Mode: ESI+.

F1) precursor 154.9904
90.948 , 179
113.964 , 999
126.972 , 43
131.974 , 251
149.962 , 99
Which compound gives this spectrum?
Reads as inorganic or metal-containing ion. Observed at 13.1 min.

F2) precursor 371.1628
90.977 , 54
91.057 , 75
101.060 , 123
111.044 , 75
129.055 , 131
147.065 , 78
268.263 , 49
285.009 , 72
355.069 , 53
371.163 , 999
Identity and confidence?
Reads as siloxane background ion. This scan alone may not settle the call. Observed at 13.1 min.

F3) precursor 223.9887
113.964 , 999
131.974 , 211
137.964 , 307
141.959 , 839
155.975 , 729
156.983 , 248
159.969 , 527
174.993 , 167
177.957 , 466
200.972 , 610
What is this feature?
Reads as inorganic or metal-containing ion. Observed at 13.1 min.

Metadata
Source given for the study: environmental samples
Instrument: Q Exactive
Study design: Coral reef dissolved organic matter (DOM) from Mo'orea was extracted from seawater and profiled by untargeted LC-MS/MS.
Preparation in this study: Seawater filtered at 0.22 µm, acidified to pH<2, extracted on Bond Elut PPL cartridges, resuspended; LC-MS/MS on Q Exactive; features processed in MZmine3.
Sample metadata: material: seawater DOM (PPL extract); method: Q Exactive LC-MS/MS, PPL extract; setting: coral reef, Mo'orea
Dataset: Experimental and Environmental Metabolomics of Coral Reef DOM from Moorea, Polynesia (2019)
